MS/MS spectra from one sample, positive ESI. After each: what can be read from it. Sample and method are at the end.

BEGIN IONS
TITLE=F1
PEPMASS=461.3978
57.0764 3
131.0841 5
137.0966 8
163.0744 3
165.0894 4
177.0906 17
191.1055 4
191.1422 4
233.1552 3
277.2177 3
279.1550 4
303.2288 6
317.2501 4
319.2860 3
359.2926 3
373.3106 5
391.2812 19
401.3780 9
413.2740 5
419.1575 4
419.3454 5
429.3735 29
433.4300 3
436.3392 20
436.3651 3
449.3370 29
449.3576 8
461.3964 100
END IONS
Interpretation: Ion formula probably C30H53O3+. RT 310 s.

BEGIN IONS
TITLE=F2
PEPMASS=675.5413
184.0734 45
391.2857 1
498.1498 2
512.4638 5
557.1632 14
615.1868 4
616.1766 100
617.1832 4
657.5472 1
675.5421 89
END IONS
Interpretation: The ion is C37H76N2O6P+. RT 318 s.

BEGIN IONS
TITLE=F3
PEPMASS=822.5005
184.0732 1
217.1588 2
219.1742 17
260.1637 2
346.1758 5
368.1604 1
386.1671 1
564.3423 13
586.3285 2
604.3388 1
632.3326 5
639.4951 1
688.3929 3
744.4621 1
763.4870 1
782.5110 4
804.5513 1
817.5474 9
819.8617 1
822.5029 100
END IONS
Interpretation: Ion formula probably C48H69N3NaO7+. RT 319 s.
Peak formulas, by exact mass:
- 822.5029 C48H69N3NaO7+ precursor
- 219.1742 C15H23O+
- 217.1588 C15H21O+
Possible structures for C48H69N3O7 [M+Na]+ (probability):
- CC(C)(C)c1cc(Cn2c(=O)n(Cc3cc(C(C)(C)C)c(O)c(C(C)(C)C)c3)c(=O)n(C(O)c3cc(C(C)(C)C)c(O)c(C(C)(C)C)c3)c2=O)cc(C(C)(C)C)c1O (in silico): 0.05
- CC(C)(C)c1cc(Cn2c(=O)n(Cc3cc(C(C)(C)C)c(O)c(C(C)(C)C)c3)c(=O)n(Cc3cc(C(C)(C)C)c(O)c(C(C)(C)CO)c3)c2=O)cc(C(C)(C)C)c1O (in silico): 0.05
- CC(C)(C)c1cc(Cn2c(=O)n(Cc3cc(C(C)(C)C)c(O)c(C(C)(C)C)c3)c(=O)n(Cc3cc(C(C)(C)C)c(O)c(C(C)(C)C)c3O)c2=O)cc(C(C)(C)C)c1O (in silico): 0.03
- not listed: 0.87

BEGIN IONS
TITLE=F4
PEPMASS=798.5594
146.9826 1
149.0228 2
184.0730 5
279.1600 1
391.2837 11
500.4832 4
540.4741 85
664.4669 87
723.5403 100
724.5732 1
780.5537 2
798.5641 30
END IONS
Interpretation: Ion formula probably C44H81NO9P+. A better scan would help confirm this. RT 318 s.
Peak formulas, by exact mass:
- 798.5641 C44H81NO9P+ precursor
- 391.2837 C24H39O4+
- 184.0730 C5H15NO4P+

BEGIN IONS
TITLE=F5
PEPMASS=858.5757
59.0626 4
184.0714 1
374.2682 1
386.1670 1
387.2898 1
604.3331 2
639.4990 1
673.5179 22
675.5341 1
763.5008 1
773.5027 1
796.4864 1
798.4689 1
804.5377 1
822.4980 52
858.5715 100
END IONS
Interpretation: Ion formula probably C50H76N5O7+. Another ion of the same compound would help confirm this. RT 309 s.

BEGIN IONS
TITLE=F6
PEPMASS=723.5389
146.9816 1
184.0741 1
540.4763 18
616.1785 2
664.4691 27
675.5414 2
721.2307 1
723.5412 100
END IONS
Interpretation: Tentatively the lipid SM 34:2;O2 (C39H77N2O6P, [M+Na]+). RT 318 s.
Peak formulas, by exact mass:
- 723.5412 C39H77N2NaO6P+ precursor
- 664.4691 C36H68NNaO6P+ (loss of C3H9N)

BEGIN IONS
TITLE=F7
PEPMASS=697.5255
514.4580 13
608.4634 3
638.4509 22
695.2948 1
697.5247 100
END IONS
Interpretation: Ion C37H75N2NaO6P+, likely [M+Na]+ of C37H75N2O6P; structure open. RT 311 s.
Peak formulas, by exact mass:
- 697.5247 C37H75N2NaO6P+ precursor
- 638.4509 C34H66NNaO6P+ (loss of C3H9N)

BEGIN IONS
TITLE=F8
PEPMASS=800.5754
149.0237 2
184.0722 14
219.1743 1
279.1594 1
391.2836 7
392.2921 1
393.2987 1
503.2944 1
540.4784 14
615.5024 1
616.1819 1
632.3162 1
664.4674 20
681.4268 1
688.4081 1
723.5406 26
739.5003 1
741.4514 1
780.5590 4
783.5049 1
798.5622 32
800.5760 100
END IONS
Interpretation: Ion formula probably C44H83NO9P+. A better scan would help confirm this. RT 318 s.

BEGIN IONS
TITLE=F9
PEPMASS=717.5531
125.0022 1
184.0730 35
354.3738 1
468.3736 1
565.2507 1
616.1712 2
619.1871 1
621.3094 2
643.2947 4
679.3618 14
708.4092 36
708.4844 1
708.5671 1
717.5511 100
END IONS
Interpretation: Ion formula probably C39H78N2O7P+. A better scan would help confirm this. RT 304 s.

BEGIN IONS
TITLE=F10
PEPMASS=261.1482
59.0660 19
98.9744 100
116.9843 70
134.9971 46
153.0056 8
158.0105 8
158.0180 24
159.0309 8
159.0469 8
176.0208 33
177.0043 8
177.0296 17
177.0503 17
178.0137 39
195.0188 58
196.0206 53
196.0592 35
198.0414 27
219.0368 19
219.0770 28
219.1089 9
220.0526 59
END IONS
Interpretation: Ion formula probably C16H21O3+. Another ion of the same compound would help confirm this. Some main peaks are unassigned, so the spectrum may be mixed. RT 307 s.

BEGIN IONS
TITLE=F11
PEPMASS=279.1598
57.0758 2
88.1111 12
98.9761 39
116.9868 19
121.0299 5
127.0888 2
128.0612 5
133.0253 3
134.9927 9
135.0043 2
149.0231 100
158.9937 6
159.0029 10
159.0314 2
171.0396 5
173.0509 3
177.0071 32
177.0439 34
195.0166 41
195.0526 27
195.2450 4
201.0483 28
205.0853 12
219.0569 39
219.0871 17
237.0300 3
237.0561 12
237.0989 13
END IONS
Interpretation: Ion C16H23O4+, likely [M+H]+ of C16H22O4; structure open. Some main peaks are unassigned, so the spectrum may be mixed. RT 310 s.

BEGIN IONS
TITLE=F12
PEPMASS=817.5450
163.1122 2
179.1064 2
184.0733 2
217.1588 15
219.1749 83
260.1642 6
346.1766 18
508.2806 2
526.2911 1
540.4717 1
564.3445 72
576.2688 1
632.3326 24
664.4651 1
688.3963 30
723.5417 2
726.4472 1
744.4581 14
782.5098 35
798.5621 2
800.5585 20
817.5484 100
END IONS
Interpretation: Ion C48H73N4O7+, likely [M+NH4]+ of C48H69N3O7; structure open. Likely class: Benzene and substituted derivatives. RT 319 s.
Peak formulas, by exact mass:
- 817.5484 C48H73N4O7+ precursor
- 782.5098 C48H68N3O6+ (loss of H2O + NH3)
- 744.4581 C44H62N3O7+ (loss of C4H11N)
- 688.3963 C40H54N3O7+
- 632.3326 C36H46N3O7+
- 564.3445 C33H46N3O5+
- 346.1766 C18H24N3O4+
- 260.1642 C16H22NO2+
- 219.1749 C15H23O+
- 217.1588 C15H21O+
Possible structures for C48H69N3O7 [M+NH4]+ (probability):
- CC(C)(C)c1cc(Cn2c(=O)n(Cc3cc(C(C)(C)C)c(O)c(C(C)(C)C)c3)c(=O)n(C(O)c3cc(C(C)(C)C)c(O)c(C(C)(C)C)c3)c2=O)cc(C(C)(C)C)c1O (in silico): 0.12
- CC(C)(C)c1cc(Cn2c(=O)n(Cc3cc(C(C)(C)C)c(O)c(C(C)(C)C)c3)c(=O)n(Cc3cc(C(C)(C)C)c(O)c(C(C)(C)CO)c3)c2=O)cc(C(C)(C)C)c1O (in silico): 0.04
- not listed: 0.84

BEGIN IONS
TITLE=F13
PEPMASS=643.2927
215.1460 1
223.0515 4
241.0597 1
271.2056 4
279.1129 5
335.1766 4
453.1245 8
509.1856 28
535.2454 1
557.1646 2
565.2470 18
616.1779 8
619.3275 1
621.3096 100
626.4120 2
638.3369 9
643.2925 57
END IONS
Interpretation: Ion C33H50NaO7P2+, likely [M+Na]+ of C33H50O7P2; structure open. RT 304 s.

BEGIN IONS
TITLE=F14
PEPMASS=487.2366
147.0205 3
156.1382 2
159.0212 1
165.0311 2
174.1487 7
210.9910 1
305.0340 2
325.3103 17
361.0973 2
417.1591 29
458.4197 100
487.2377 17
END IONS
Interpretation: Ion formula probably C24H41O6P2+. A better scan would help confirm this. Some main peaks are unassigned, so the spectrum may be mixed. RT 313 s.

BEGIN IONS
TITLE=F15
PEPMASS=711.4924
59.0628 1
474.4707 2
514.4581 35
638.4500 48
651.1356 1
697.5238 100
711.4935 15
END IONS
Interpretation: Ion formula probably C40H72O8P+. Another ion of the same compound would help confirm this. Some main peaks are unassigned, so the spectrum may be mixed. RT 312 s.

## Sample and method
Organism or sample type: Mus musculus
Material: plasma
Treatment: maternal Western diet plus BPA
Time: 10 months
Project: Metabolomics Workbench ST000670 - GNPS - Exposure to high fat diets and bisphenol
